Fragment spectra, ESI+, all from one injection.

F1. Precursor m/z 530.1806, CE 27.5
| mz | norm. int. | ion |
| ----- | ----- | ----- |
| 292.0970 | 3 |  |
| 308.1280 | 1 |  |
| 319.0830 | 3 |  |
| 320.0916 | 13 | C19H14NO4+ |
| 321.0999 | 7 |  |
| 334.1070 | 6 | C20H16NO4+ loss of C10H12O4 |
| 336.1229 | 100 | C20H18NO4+ loss of C10H10O4 |
| 530.1830 | 6 | C30H28NO8+ (precursor) |
Annotation?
[M+H]+ of C30H27NO8; best candidate, uncertain: COc1ccc2c(c1OC)C(=O)OC2C1c2c(c(-c3cc4ccccc4o3)c3c(c2OC)OCO3)CCN1C.
Ranked candidates for C30H27NO8 [M+H]+: 0.50 COc1ccc2c(c1OC)C(=O)OC2C1c2c(c(-c3cc4ccccc4o3)c3c(c2OC)OCO3)CCN1C | 0.50 other

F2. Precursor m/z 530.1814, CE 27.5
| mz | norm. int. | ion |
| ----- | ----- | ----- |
| 137.0601 | 11 | C8H9O2+ |
| 306.0760 | 7 | C18H12NO4+ |
| 320.0907 | 10 | C19H14NO4+ |
| 321.0969 | 10 | C16H17O7+ |
| 322.1060 | 8 | C16H18O7+• |
| 336.1235 | 12 | C20H18NO4+ loss of C10H10O4 |
| 350.1025 | 11 | C20H16NO5+ loss of C10H12O3 |
| 468.1449 | 12 | C28H22NO6+ loss of C2H6O2 |
| 512.1693 | 13 | C30H26NO7+ loss of H2O |
| 530.1810 | 100 | C30H28NO8+ (precursor) |
What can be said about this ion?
Ion formula probably C30H28NO8+.

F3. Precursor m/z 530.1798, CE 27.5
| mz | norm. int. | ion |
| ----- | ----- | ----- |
| 292.0958 | 13 | C18H14NO3+ |
| 304.0961 | 2 |  |
| 306.0748 | 4 |  |
| 320.0912 | 15 | C19H14NO4+ |
| 321.0991 | 32 | C19H15NO4+• |
| 334.1075 | 9 | C20H16NO4+ loss of C10H12O4 |
| 336.1228 | 100 | C20H18NO4+ loss of C10H10O4 |
| 337.1281 | 1 |  |
| 368.0764 | 3 |  |
| 530.1800 | 15 | C30H28NO8+ (precursor) |
Identity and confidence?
[M+H]+ of C30H27NO8; best candidate, uncertain: COc1ccc2c(c1OC)C(=O)OC2C1c2c(c(-c3cc4ccccc4o3)c3c(c2OC)OCO3)CCN1C.
Ranked candidates for C30H27NO8 [M+H]+: 0.50 COc1ccc2c(c1OC)C(=O)OC2C1c2c(c(-c3cc4ccccc4o3)c3c(c2OC)OCO3)CCN1C | 0.50 other

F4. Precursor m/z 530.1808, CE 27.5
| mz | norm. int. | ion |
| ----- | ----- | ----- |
| 97.0290 | 2 |  |
| 292.0967 | 13 | C18H14NO3+ |
| 304.0979 | 3 |  |
| 306.0758 | 4 | C18H12NO4+ |
| 320.0915 | 18 | C19H14NO4+ |
| 321.0994 | 32 | C19H15NO4+• |
| 322.1075 | 4 | C19H16NO4+ |
| 334.1076 | 2 |  |
| 336.1228 | 100 | C20H18NO4+ loss of C10H10O4 |
| 530.1802 | 9 | C30H28NO8+ (precursor) |
Best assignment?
[M+H]+ of C30H27NO8; best candidate, uncertain: COc1ccc2c(c1OC)C(=O)OC2C1c2c(c(-c3cc4ccccc4o3)c3c(c2OC)OCO3)CCN1C.
Ranked candidates for C30H27NO8 [M+H]+: 0.50 COc1ccc2c(c1OC)C(=O)OC2C1c2c(c(-c3cc4ccccc4o3)c3c(c2OC)OCO3)CCN1C | 0.50 other

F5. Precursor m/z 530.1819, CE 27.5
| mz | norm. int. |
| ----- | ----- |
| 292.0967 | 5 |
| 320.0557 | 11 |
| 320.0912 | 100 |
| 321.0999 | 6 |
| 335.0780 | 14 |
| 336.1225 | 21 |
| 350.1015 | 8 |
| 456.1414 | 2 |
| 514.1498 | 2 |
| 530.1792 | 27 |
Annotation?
Tentative formulas, best first: C30H28NO8+ (score 0.48, explains 93%).

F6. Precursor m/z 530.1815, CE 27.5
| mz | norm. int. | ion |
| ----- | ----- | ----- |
| 137.0596 | 9 | C8H9O2+ |
| 306.0758 | 9 | C18H12NO4+ |
| 334.1070 | 8 | C20H16NO4+ loss of C10H12O4 |
| 336.1223 | 9 | C20H18NO4+ loss of C10H10O4 |
| 350.1021 | 8 | C20H16NO5+ loss of C10H12O3 |
| 468.1452 | 10 | C28H22NO6+ loss of C2H6O2 |
| 486.1532 | 7 | C28H24NO7+ loss of C2H4O |
| 512.1724 | 9 | C30H26NO7+ loss of H2O |
| 514.1494 | 9 | C29H24NO8+ loss of CH4 |
| 530.1811 | 100 | C30H28NO8+ (precursor) |
What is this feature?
Ion formula probably C30H28NO8+.

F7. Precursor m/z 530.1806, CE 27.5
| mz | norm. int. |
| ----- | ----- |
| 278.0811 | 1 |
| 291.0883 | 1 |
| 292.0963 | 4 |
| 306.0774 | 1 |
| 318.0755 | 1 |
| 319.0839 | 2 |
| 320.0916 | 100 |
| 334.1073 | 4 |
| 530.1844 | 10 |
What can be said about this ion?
Tentative formulas, best first: C30H28NO8+ (score 0.78, explains 100%); C22H32N3O10S+ (score 0.08, explains 100%). The first would be C30H27NO8 as [M+H]+.

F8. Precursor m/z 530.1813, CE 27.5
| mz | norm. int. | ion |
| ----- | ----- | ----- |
| 319.0836 | 9 | C19H13NO4+• |
| 320.0905 | 14 | C16H16O7+• |
| 334.1068 | 22 | C20H16NO4+ loss of C10H12O4 |
| 336.1223 | 17 | C20H18NO4+ loss of C10H10O4 |
| 456.1451 | 7 | C27H22NO6+ loss of C3H6O2 |
| 486.1555 | 16 | C28H24NO7+ loss of C2H4O |
| 498.1548 | 8 | C29H24NO7+ loss of CH4O |
| 500.1350 | 13 | C28H22NO8+ loss of C2H6 |
| 514.1492 | 23 | C29H24NO8+ loss of CH4 |
| 530.1816 | 100 | C30H28NO8+ (precursor) |
Identity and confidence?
Ion formula probably C30H28NO8+.

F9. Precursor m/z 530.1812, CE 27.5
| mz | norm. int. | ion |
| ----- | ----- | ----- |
| 320.0898 | 17 | C16H16O7+• |
| 321.0981 | 8 | C16H17O7+ |
| 334.1075 | 16 | C20H16NO4+ loss of C10H12O4 |
| 335.1101 | 14 |  |
| 336.1226 | 29 | C20H18NO4+ loss of C10H10O4 |
| 486.1548 | 14 | C28H24NO7+ loss of C2H4O |
| 498.1551 | 10 | C29H24NO7+ loss of CH4O |
| 500.1331 | 17 | C28H22NO8+ loss of C2H6 |
| 514.1503 | 26 | C29H24NO8+ loss of CH4 |
| 530.1827 | 100 | C30H28NO8+ (precursor) |
Which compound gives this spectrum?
Ion formula probably C30H28NO8+.

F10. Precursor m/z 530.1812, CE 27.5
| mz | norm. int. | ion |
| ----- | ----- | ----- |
| 278.0812 | 8 | C17H12NO3+ |
| 279.0885 | 15 | C17H13NO3+• |
| 294.1125 | 100 | C18H16NO3+ |
| 322.1066 | 8 | C19H16NO4+ |
| 336.1232 | 10 | C20H18NO4+ loss of C10H10O4 |
| 486.1559 | 9 | C28H24NO7+ loss of C2H4O |
| 500.1302 | 9 |  |
| 514.1490 | 14 | C29H24NO8+ loss of CH4 |
| 515.1600 | 6 |  |
| 530.1804 | 97 | C30H28NO8+ (precursor) |
Which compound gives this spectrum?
Ion formula probably C30H28NO8+.

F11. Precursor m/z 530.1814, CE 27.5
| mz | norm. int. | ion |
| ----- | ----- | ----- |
| 292.0964 | 12 | C18H14NO3+ |
| 304.0956 | 2 |  |
| 306.0766 | 4 |  |
| 320.0915 | 14 | C19H14NO4+ |
| 321.0993 | 32 | C19H15NO4+• |
| 334.1065 | 1 |  |
| 336.1228 | 100 | C20H18NO4+ loss of C10H10O4 |
| 530.1825 | 6 | C30H28NO8+ (precursor) |
What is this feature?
[M+H]+ of C30H27NO8; best candidate, uncertain: COc1ccc2c(c1OC)C(=O)OC2C1c2c(c(-c3cc4ccccc4o3)c3c(c2OC)OCO3)CCN1C.
Ranked candidates for C30H27NO8 [M+H]+: 0.50 COc1ccc2c(c1OC)C(=O)OC2C1c2c(c(-c3cc4ccccc4o3)c3c(c2OC)OCO3)CCN1C | 0.50 other

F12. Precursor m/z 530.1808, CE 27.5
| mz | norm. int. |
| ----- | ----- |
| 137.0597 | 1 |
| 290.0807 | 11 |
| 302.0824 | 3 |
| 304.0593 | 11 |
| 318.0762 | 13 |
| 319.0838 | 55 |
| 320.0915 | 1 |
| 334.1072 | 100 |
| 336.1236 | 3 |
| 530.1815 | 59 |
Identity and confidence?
Tentative formulas, best first: C22H32N3O10S+ (score 0.25, explains 100%).

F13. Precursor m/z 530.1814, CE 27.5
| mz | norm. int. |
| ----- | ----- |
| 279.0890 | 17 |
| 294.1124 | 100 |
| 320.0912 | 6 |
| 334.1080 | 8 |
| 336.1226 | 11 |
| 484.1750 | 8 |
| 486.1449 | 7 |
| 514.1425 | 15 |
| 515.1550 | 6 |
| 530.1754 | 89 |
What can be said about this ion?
Tentative formulas, best first: C30H28NO8+ (score 0.74, explains 84%). The first would be C30H27NO8 as [M+H]+. If C30H28NO8+: main product ions: 484.1750 C29H26NO6+, 336.1226 C20H18NO4+, 334.1080 C20H16NO4+, 320.0912 C19H14NO4+, 294.1124 C18H16NO3+.

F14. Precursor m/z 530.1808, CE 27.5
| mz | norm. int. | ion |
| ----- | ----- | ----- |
| 97.0290 | 2 |  |
| 292.0967 | 13 | C18H14NO3+ |
| 304.0979 | 3 |  |
| 306.0758 | 4 | C18H12NO4+ |
| 320.0915 | 18 | C19H14NO4+ |
| 321.0994 | 32 | C19H15NO4+• |
| 322.1075 | 4 | C19H16NO4+ |
| 334.1076 | 2 |  |
| 336.1228 | 100 | C20H18NO4+ loss of C10H10O4 |
| 530.1802 | 9 | C30H28NO8+ (precursor) |
Which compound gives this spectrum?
[M+H]+ of C30H27NO8; best candidate, uncertain: COc1ccc2c(c1OC)C(=O)OC2C1c2c(c(-c3cc4ccccc4o3)c3c(c2OC)OCO3)CCN1C.
Ranked candidates for C30H27NO8 [M+H]+: 0.50 COc1ccc2c(c1OC)C(=O)OC2C1c2c(c(-c3cc4ccccc4o3)c3c(c2OC)OCO3)CCN1C | 0.50 other

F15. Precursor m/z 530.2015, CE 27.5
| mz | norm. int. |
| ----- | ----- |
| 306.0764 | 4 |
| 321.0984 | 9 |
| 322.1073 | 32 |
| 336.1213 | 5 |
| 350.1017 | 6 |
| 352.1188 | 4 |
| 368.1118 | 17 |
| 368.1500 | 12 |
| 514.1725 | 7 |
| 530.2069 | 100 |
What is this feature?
Tentative formulas, best first: C27H32NO10+ (score 0.88, explains 93%). If C27H32NO10+: peaks explained: 514.1725 C26H28NO10+, 368.1500 C21H22NO5+, 368.1118 C20H18NO6+, 352.1188 C20H18NO5+, 350.1017 C20H16NO5+, 322.1073 C19H16NO4+, 321.0984 C16H17O7+, 306.0764 C18H12NO4+. Mass differences fit C6H10O5 to 368.1500.

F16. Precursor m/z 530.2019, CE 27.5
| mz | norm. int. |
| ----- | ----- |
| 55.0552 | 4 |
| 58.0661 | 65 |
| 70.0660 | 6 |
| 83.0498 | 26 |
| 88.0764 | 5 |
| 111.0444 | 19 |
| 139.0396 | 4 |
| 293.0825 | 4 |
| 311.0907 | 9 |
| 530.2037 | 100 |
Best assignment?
Low-mass fragments fit 139.0396 C7H7O3+, 111.0444 C6H7O2+, 88.0764 C4H10NO+, 83.0498 C5H7O+.

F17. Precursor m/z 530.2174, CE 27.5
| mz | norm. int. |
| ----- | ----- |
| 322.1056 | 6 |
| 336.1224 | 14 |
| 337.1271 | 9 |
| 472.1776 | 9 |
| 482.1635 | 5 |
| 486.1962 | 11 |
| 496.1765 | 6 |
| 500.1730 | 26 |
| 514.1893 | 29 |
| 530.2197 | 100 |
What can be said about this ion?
Ion formula probably C31H32NO7+.

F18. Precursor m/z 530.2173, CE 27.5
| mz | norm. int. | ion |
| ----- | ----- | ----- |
| 319.0839 | 9 | C19H13NO4+• |
| 320.0895 | 15 | C16H16O7+• |
| 334.1070 | 13 | C20H16NO4+ loss of C11H16O3 |
| 335.1108 | 15 |  |
| 336.1230 | 13 | C20H18NO4+ loss of C11H14O3 |
| 484.1762 | 22 | C29H26NO6+ loss of C2H6O |
| 486.1931 | 14 | C29H28NO6+ loss of C2H4O |
| 500.1712 | 23 | C29H26NO7+ loss of C2H6 |
| 514.1879 | 14 | C30H28NO7+ loss of CH4 |
| 530.2187 | 100 | C31H32NO7+ (precursor) |
What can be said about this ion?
Ion formula probably C31H32NO7+.

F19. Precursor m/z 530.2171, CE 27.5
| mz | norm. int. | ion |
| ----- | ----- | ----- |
| 320.0927 | 10 | C19H14NO4+ |
| 321.0982 | 7 | C16H17O7+ |
| 334.1072 | 13 | C20H16NO4+ loss of C11H16O3 |
| 336.1228 | 22 | C20H18NO4+ loss of C11H14O3 |
| 340.1186 | 10 | C19H18NO5+ loss of C12H14O2 |
| 484.1772 | 20 | C29H26NO6+ loss of C2H6O |
| 486.1935 | 13 | C29H28NO6+ loss of C2H4O |
| 500.1705 | 25 | C29H26NO7+ loss of C2H6 |
| 514.1885 | 14 | C30H28NO7+ loss of CH4 |
| 530.2195 | 100 | C31H32NO7+ (precursor) |
What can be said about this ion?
Ion formula probably C31H32NO7+.

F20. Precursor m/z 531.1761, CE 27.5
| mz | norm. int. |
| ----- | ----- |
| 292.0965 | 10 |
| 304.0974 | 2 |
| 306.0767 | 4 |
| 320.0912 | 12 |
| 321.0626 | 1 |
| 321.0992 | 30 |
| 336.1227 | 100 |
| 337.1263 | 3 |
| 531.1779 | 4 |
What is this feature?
Tentative formulas, best first: C29H27N2O8+ (score 0.32, explains 94%).

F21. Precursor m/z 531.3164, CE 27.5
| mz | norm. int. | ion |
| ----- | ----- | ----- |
| 67.0551 | 19 | C5H7+ |
| 69.0708 | 15 | C5H9+ |
| 81.0708 | 19 | C6H9+ |
| 93.0704 | 16 | C7H9+ |
| 95.0497 | 23 | C6H7O+ |
| 107.0859 | 15 | C8H11+ |
| 109.1015 | 12 | C8H13+ |
| 151.1118 | 29 | C10H15O+ |
| 277.2161 | 30 | C18H29O2+ |
| 351.2530 | 100 | C21H35O4+ loss of C6H12O6 |
Which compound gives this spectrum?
A weak lead: MGMG 18:3;O, C27H46O10, [M+H]+.

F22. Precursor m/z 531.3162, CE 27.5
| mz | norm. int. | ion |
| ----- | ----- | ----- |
| 67.0550 | 18 | C5H7+ |
| 69.0707 | 16 | C5H9+ |
| 81.0341 | 13 | C5H5O+ |
| 81.0706 | 19 | C6H9+ |
| 93.0705 | 17 | C7H9+ |
| 95.0496 | 19 | C6H7O+ |
| 107.0861 | 15 | C8H11+ |
| 151.1119 | 34 | C10H15O+ |
| 277.2161 | 36 | C18H29O2+ |
| 351.2530 | 100 | C21H35O4+ loss of C6H12O6 |
Identity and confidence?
A weak lead: MGMG 18:3;O, C27H46O10, [M+H]+.

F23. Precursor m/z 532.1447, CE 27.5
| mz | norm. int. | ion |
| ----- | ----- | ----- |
| 165.0548 | 5 | C9H9O3+ |
| 178.0499 | 24 | C9H8NO3+ |
| 278.0816 | 3 |  |
| 306.0742 | 5 |  |
| 308.0549 | 3 |  |
| 334.0709 | 6 | C19H12NO5+ loss of C6H14O7 |
| 337.0581 | 7 |  |
| 352.0815 | 100 | C19H14NO6+ loss of C6H12O6 |
| 370.0922 | 67 | C19H16NO7+ loss of C6H10O5 |
| 532.1436 | 4 | C25H26NO12+ (precursor) |
What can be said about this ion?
Likely formula C25H25NO12 ([M+H]+, ion C25H26NO12+).

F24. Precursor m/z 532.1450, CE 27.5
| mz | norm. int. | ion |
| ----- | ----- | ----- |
| 165.0546 | 6 | C9H9O3+ |
| 178.0500 | 25 | C9H8NO3+ |
| 278.0803 | 3 |  |
| 306.0764 | 5 | C18H12NO4+ |
| 308.0563 | 4 |  |
| 334.0717 | 5 | C19H12NO5+ loss of C6H14O7 |
| 337.0583 | 7 |  |
| 352.0816 | 100 | C19H14NO6+ loss of C6H12O6 |
| 370.0922 | 61 | C19H16NO7+ loss of C6H10O5 |
| 532.1473 | 6 | C25H26NO12+ (precursor) |
What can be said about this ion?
Likely formula C25H25NO12 ([M+H]+, ion C25H26NO12+).

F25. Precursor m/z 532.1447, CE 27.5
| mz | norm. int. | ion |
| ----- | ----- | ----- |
| 165.0548 | 5 | C9H9O3+ |
| 178.0499 | 24 | C9H8NO3+ |
| 278.0816 | 3 |  |
| 306.0742 | 5 |  |
| 308.0549 | 3 |  |
| 334.0709 | 6 | C19H12NO5+ loss of C6H14O7 |
| 337.0581 | 7 |  |
| 352.0815 | 100 | C19H14NO6+ loss of C6H12O6 |
| 370.0922 | 67 | C19H16NO7+ loss of C6H10O5 |
| 532.1436 | 4 | C25H26NO12+ (precursor) |
What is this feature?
Likely formula C25H25NO12 ([M+H]+, ion C25H26NO12+).

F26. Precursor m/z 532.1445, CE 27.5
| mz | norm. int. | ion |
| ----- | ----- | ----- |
| 165.0547 | 6 | C9H9O3+ |
| 178.0498 | 25 | C9H8NO3+ |
| 278.0813 | 3 |  |
| 306.0759 | 5 | C18H12NO4+ |
| 308.0544 | 4 |  |
| 334.0710 | 5 | C19H12NO5+ loss of C6H14O7 |
| 337.0579 | 7 |  |
| 352.0814 | 100 | C19H14NO6+ loss of C6H12O6 |
| 370.0921 | 59 | C19H16NO7+ loss of C6H10O5 |
| 532.1467 | 5 | C25H26NO12+ (precursor) |
Which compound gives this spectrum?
Likely formula C25H25NO12 ([M+H]+, ion C25H26NO12+).

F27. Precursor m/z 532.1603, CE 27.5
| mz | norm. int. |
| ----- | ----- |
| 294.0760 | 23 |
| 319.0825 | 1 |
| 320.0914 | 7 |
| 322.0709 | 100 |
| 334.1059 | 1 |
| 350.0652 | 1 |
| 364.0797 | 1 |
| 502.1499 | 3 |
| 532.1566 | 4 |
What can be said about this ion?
Tentative formulas, best first: C29H26NO9+ (score 0.74, explains 100%). If C29H26NO9+: fragment formulas: 322.0709 C18H12NO5+, 320.0914 C19H14NO4+, 294.0760 C17H12NO4+.

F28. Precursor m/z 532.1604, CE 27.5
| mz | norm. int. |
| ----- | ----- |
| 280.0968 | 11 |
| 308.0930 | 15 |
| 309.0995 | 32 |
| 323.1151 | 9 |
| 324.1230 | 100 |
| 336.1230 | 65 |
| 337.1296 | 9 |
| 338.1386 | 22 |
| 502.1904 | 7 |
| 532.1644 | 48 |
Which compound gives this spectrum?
Tentative formulas, best first: C29H26NO9+ (score 0.85, explains 90%); C21H30N3O11S+ (score 0.08, explains 93%). If C29H26NO9+: assigned ions: 338.1386 C20H20NO4+, 336.1230 C20H18NO4+, 324.1230 C19H18NO4+, 308.0930 C18H14NO4+, 280.0968 C17H14NO3+.

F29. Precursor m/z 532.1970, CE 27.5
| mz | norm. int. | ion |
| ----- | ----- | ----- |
| 279.0904 | 4 |  |
| 294.1124 | 99 | C18H16NO3+ |
| 319.0853 | 4 |  |
| 320.0929 | 12 | C19H14NO4+ |
| 322.1072 | 95 | C19H16NO4+ |
| 323.1151 | 5 |  |
| 334.1071 | 12 | C20H16NO4+ loss of C10H14O4 |
| 336.1218 | 6 |  |
| 352.1184 | 11 | C20H18NO5+ loss of C10H12O3 |
| 532.1981 | 100 | C30H30NO8+ (precursor) |
Best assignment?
Ion formula probably C30H30NO8+.
Ranked candidates for C30H29NO8 [M+H]+: 0.18 COc1cc(Cc2nccc3cc(OC)c(OC)cc23)c(C2OC(=O)c3c2ccc(OC)c3OC)cc1OC | 0.82 other

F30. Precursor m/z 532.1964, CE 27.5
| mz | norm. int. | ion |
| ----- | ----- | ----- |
| 206.0448 | 13 | C10H8NO4+ |
| 294.1122 | 14 | C18H16NO3+ |
| 321.0991 | 14 | C19H15NO4+• |
| 322.1067 | 21 | C19H16NO4+ |
| 323.1149 | 34 | C19H17NO4+• |
| 336.1228 | 100 | C20H18NO4+ loss of C10H12O4 |
| 337.1307 | 10 |  |
| 338.1384 | 93 | C20H20NO4+ loss of C10H10O4 |
| 502.1883 | 9 | C29H28NO7+ loss of CH2O |
| 532.1974 | 79 | C30H30NO8+ (precursor) |
Annotation?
Ion formula probably C30H30NO8+.

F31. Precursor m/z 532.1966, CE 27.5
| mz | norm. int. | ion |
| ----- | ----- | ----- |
| 250.0865 | 4 | C16H12NO2+ |
| 279.0888 | 14 | C17H13NO3+• |
| 294.1124 | 92 | C18H16NO3+ |
| 320.0900 | 4 |  |
| 322.1078 | 8 | C19H16NO4+ |
| 488.1709 | 7 | C28H26NO7+ loss of C2H4O |
| 502.1476 | 7 |  |
| 516.1662 | 12 | C29H26NO8+ loss of CH4 |
| 517.1738 | 6 |  |
| 532.1971 | 100 | C30H30NO8+ (precursor) |
Identity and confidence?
Ion formula probably C30H30NO8+.
Ranked candidates for C30H29NO8 [M+H]+: 0.18 COc1cc(Cc2nccc3cc(OC)c(OC)cc23)c(C2OC(=O)c3c2ccc(OC)c3OC)cc1OC | 0.82 other

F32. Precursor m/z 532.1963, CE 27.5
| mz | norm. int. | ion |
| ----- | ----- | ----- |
| 320.0941 | 11 |  |
| 321.0985 | 13 | C16H17O7+ |
| 322.1068 | 11 | C19H16NO4+ |
| 323.1165 | 18 | C19H17NO4+• |
| 324.1248 | 7 |  |
| 334.1069 | 17 | C20H16NO4+ loss of C10H14O4 |
| 336.1227 | 100 | C20H18NO4+ loss of C10H12O4 |
| 337.1287 | 10 |  |
| 338.1382 | 37 | C20H20NO4+ loss of C10H10O4 |
| 532.1976 | 91 | C30H30NO8+ (precursor) |
Which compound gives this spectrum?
Ion formula probably C30H30NO8+.

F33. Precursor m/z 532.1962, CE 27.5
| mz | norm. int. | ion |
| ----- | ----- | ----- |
| 294.1120 | 13 | C18H16NO3+ |
| 306.1116 | 3 |  |
| 308.0914 | 6 | C18H14NO4+ |
| 322.1071 | 15 | C19H16NO4+ |
| 323.1148 | 40 | C19H17NO4+• |
| 336.1232 | 1 |  |
| 338.1382 | 100 | C20H20NO4+ loss of C10H10O4 |
| 532.1964 | 6 | C30H30NO8+ (precursor) |
Identity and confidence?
Ion formula probably C30H30NO8+.
Ranked candidates for C30H29NO8 [M+H]+: 0.09 COc1ccc2c(c1OC)C(=O)OC2C1c2c(c(-c3ccc(C(C)=O)cc3)c3c(c2OC)OCO3)CCN1C (in silico) | 0.03 COc1cc(Cc2nccc3cc(OC)c(OC)cc23)c(C2OC(=O)c3c2ccc(OC)c3OC)cc1OC | 0.88 other

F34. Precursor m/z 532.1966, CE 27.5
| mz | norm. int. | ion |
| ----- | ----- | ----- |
| 294.1122 | 74 | C18H16NO3+ |
| 320.0924 | 15 | C19H14NO4+ |
| 320.1299 | 14 |  |
| 321.0986 | 7 |  |
| 322.1071 | 80 | C19H16NO4+ |
| 323.1149 | 23 | C19H17NO4+• |
| 334.1092 | 9 |  |
| 336.1226 | 64 | C20H18NO4+ loss of C10H12O4 |
| 352.1548 | 8 | C21H22NO4+ loss of C9H8O4 |
| 532.1974 | 100 | C30H30NO8+ (precursor) |
What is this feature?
Ion formula probably C30H30NO8+.
Ranked candidates for C30H29NO8 [M+H]+: 0.18 COc1cc(Cc2nccc3cc(OC)c(OC)cc23)c(C2OC(=O)c3c2ccc(OC)c3OC)cc1OC | 0.82 other

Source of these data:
Study organism: Coptis chinensis
MS platform: Q Exactive
Dataset: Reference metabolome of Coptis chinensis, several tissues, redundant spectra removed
